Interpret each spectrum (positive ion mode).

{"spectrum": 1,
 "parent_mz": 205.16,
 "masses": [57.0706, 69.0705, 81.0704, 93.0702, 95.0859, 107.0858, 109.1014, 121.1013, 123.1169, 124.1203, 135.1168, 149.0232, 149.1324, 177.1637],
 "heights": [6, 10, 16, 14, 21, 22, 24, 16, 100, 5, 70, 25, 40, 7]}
Small ions: 149.1324 C11H17+, 123.1169 C9H15+, 109.1014 C8H13+, 107.0858 C8H11+, 95.0859 C7H11+, 93.0702 C7H9+, 81.0704 C6H9+, 69.0705 C5H9+. RT = 6.1 min

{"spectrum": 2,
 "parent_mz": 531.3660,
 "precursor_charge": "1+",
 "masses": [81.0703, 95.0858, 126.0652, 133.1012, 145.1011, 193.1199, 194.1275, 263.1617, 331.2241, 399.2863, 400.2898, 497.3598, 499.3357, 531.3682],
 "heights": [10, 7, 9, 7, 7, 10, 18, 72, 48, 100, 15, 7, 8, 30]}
Small ions: 95.0858 C7H11+, 81.0703 C6H9+. RT = 6.2 min

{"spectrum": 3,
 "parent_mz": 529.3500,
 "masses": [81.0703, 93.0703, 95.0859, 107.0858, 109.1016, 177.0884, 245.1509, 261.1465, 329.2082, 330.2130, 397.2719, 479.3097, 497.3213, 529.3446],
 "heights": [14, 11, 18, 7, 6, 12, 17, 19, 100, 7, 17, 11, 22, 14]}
Small ions: 109.1016 C8H13+, 107.0858 C8H11+, 95.0859 C7H11+, 93.0703 C7H9+, 81.0703 C6H9+. RT = 6.3 min

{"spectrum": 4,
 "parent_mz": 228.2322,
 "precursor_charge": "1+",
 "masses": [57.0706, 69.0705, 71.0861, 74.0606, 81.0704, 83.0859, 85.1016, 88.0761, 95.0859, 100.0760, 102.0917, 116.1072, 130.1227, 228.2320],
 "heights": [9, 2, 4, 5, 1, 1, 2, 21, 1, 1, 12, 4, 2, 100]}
Small ions: 130.1227 C7H16NO+, 116.1072 C6H14NO+, 102.0917 C5H12NO+, 100.0760 C5H10NO+, 88.0761 C4H10NO+, 85.1016 C6H13+, 83.0859 C6H11+, 74.0606 C3H8NO+, 71.0861 C5H11+, 69.0705 C5H9+. RT = 6.3 min

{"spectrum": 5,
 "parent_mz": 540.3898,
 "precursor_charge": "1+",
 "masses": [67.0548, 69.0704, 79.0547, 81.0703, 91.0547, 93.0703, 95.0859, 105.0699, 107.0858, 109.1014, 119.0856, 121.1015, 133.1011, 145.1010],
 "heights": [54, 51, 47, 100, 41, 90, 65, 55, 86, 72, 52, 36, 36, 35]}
Small ions: 119.0856 C9H11+, 109.1014 C8H13+, 107.0858 C8H11+, 105.0699 C8H9+, 95.0859 C7H11+, 93.0703 C7H9+, 91.0547 C7H7+, 81.0703 C6H9+, 79.0547 C6H7+, 69.0704 C5H9+, 67.0548 C5H7+. RT = 6.2 min

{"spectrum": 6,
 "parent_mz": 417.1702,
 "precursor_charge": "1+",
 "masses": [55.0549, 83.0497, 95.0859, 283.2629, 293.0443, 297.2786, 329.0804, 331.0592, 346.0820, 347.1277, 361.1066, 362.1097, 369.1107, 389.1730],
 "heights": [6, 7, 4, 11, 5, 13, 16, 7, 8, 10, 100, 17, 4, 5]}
Small ions: 83.0497 C5H7O+. RT = 6.2 min

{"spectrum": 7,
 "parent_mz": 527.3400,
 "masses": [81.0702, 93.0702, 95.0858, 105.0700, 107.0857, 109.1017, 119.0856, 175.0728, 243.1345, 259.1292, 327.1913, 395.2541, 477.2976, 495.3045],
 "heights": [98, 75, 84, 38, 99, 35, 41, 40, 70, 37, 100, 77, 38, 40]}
Small ions: 119.0856 C9H11+, 109.1017 C8H13+, 107.0857 C8H11+, 105.0700 C8H9+, 95.0858 C7H11+, 93.0702 C7H9+, 81.0702 C6H9+. RT = 6.2 min

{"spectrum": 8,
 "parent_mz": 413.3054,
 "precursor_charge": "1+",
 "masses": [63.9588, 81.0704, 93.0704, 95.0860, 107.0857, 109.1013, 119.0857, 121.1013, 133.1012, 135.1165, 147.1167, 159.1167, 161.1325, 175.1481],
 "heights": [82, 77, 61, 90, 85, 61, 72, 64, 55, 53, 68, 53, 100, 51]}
Small ions: 161.1325 C12H17+, 159.1167 C12H15+, 119.0857 C9H11+, 109.1013 C8H13+, 107.0857 C8H11+, 95.0860 C7H11+, 93.0704 C7H9+, 81.0704 C6H9+. RT = 6.1 min

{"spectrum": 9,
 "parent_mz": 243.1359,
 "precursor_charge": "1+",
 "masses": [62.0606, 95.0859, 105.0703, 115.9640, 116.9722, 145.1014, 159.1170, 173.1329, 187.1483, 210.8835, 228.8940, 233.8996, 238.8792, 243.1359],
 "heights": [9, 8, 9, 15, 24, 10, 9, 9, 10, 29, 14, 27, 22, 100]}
Small ions: 173.1329 C13H17+, 159.1170 C12H15+, 105.0703 C8H9+, 95.0859 C7H11+, 62.0606 C2H8NO+. RT = 6.1 min

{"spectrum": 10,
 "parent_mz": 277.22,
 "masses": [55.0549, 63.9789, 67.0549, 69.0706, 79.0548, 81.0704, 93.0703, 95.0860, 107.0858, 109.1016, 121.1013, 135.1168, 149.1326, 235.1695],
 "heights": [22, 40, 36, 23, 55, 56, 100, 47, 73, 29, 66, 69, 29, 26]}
Not annotated. RT = 6.2 min

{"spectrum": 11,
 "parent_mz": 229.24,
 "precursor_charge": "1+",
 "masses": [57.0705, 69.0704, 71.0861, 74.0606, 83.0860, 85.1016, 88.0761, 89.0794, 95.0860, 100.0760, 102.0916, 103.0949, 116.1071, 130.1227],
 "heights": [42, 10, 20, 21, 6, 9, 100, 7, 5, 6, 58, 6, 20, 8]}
Not annotated. RT = 6.3 min

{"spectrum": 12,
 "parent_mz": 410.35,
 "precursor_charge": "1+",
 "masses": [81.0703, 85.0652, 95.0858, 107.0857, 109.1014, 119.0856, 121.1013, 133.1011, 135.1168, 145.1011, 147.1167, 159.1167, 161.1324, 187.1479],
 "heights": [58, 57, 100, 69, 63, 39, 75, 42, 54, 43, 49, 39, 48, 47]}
Ion formula C29H45O+; adduct and structure open. The selected precursor is its M+1 isotope peak. RT = 6.4 min

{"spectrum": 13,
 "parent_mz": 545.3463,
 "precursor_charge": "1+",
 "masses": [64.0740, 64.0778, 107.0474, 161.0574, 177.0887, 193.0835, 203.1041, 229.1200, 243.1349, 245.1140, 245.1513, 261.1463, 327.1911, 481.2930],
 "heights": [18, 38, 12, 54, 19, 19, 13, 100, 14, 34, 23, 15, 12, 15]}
No annotation. RT = 6.2 min

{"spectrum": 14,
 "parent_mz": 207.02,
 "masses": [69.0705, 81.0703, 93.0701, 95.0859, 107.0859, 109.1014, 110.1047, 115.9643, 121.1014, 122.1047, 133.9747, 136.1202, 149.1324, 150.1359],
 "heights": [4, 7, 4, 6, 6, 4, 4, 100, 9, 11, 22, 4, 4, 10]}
Likely inorganic or metal-containing ion. This scan alone may not settle the call. RT = 6.2 min

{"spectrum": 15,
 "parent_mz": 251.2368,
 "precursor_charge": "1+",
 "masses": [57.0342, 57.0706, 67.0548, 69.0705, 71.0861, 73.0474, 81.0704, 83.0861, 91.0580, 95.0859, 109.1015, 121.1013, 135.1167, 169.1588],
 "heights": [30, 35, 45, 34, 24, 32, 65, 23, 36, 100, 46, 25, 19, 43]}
Small ions: 169.1588 C11H21O+, 109.1015 C8H13+, 95.0859 C7H11+, 83.0861 C6H11+, 81.0704 C6H9+, 71.0861 C5H11+, 69.0705 C5H9+, 67.0548 C5H7+. RT = 6.3 min

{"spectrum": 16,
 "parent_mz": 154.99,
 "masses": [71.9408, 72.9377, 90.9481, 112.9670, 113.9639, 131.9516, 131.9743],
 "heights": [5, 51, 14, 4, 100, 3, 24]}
Likely inorganic or metal-containing ion. RT = 6.1 min

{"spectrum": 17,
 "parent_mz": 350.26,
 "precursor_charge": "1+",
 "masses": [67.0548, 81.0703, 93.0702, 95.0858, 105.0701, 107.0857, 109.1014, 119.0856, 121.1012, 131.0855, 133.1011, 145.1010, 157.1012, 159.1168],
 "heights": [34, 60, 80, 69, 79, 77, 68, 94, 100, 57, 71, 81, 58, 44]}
Small ions: 159.1168 C12H15+, 157.1012 C12H13+, 131.0855 C10H11+, 119.0856 C9H11+, 109.1014 C8H13+, 107.0857 C8H11+, 105.0701 C8H9+, 95.0858 C7H11+, 93.0702 C7H9+, 81.0703 C6H9+, 67.0548 C5H7+. RT = 6.4 min

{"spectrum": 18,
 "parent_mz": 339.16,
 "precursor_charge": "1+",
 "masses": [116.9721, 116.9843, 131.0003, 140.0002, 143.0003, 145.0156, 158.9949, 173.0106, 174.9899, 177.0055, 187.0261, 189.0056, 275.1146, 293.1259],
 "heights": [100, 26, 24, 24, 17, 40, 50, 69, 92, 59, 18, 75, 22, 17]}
Not annotated. RT = 6.2 min

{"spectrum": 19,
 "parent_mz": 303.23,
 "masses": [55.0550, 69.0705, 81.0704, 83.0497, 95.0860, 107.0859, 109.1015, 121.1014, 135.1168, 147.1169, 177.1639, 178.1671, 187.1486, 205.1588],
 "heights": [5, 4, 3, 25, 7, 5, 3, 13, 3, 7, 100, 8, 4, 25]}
Small ions: 107.0859 C8H11+, 95.0860 C7H11+, 83.0497 C5H7O+. RT = 6.1 min

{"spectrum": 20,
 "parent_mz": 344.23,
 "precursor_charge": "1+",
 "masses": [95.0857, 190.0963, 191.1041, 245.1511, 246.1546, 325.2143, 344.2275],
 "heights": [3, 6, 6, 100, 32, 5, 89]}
Tentative composition C22H31O3+. The selected precursor is its M+1 isotope peak. RT = 6.1 min

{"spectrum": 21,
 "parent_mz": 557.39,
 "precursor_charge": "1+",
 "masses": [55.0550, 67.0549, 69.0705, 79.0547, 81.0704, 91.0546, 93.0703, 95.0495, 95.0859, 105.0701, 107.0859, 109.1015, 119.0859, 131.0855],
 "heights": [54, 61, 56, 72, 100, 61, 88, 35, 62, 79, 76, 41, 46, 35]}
Tentative composition C30H54NO8+. The selected precursor is its M+1 isotope peak. RT = 6.0 min

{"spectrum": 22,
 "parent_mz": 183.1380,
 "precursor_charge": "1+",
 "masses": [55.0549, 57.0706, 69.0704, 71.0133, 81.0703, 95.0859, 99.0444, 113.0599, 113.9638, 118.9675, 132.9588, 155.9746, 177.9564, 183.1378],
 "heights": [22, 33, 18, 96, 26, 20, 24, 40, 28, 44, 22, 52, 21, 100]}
Small ions: 113.0599 C6H9O2+, 99.0444 C5H7O2+, 95.0859 C7H11+, 81.0703 C6H9+, 71.0133 C3H3O2+, 69.0704 C5H9+. RT = 6.3 min

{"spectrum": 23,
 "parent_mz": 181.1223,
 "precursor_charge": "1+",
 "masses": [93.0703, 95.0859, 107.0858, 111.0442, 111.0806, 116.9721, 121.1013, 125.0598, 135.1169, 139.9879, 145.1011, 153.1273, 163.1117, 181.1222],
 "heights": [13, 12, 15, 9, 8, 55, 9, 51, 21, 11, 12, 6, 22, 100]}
Small ions: 163.1117 C11H15O+, 153.1273 C10H17O+, 125.0598 C7H9O2+, 111.0806 C7H11O+, 111.0442 C6H7O2+, 107.0858 C8H11+, 95.0859 C7H11+, 93.0703 C7H9+. RT = 6.1 min

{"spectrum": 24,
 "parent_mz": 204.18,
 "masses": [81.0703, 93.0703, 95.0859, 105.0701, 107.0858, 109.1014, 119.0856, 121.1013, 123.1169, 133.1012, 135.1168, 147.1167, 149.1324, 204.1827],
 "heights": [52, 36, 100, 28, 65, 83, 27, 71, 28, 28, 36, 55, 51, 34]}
Unassigned. RT = 6.2 min

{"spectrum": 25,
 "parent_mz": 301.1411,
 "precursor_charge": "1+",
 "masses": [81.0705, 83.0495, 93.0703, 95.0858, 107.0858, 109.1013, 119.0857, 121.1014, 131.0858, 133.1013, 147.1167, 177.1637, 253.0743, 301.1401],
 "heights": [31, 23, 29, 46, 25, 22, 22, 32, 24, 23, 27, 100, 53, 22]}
Small ions: 131.0858 C10H11+, 119.0857 C9H11+, 109.1013 C8H13+, 107.0858 C8H11+, 95.0858 C7H11+, 93.0703 C7H9+, 83.0495 C5H7O+, 81.0705 C6H9+. RT = 6.1 min

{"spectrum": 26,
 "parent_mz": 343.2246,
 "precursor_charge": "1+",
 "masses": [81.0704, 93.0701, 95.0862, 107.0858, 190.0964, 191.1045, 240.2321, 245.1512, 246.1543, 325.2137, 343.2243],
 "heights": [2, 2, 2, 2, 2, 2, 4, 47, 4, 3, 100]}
Unassigned. RT = 6.0 min

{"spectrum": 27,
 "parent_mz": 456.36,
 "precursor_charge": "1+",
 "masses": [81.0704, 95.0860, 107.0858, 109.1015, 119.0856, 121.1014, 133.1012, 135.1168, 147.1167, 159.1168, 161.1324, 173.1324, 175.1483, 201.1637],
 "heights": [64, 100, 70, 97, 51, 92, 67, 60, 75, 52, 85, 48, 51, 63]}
Small ions: 173.1324 C13H17+, 161.1324 C12H17+, 159.1168 C12H15+, 119.0856 C9H11+, 109.1015 C8H13+, 107.0858 C8H11+, 95.0860 C7H11+, 81.0704 C6H9+. RT = 6.2 min

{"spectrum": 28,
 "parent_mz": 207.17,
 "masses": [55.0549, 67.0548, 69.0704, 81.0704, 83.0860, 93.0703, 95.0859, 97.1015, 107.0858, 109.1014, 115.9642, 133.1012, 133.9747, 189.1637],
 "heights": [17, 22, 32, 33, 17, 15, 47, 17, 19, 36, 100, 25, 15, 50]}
No annotation. RT = 6.2 min

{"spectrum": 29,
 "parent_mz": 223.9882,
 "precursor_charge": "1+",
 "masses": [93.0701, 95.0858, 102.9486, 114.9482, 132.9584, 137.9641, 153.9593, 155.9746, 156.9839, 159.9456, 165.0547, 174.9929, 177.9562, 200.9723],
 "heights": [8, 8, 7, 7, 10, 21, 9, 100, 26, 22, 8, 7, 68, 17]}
Likely inorganic or metal-containing ion. RT = 6.4 min

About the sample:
Organism or sample type: Euphorbiaceae
MS platform: Q-Exactive Plus
Preparation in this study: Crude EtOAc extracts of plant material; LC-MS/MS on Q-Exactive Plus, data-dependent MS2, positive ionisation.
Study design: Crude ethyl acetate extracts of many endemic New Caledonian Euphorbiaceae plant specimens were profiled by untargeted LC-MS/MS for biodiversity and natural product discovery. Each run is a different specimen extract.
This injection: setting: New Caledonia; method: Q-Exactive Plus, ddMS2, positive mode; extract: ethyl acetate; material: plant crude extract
Data set: New Caledonian Euphorbiaceae part2
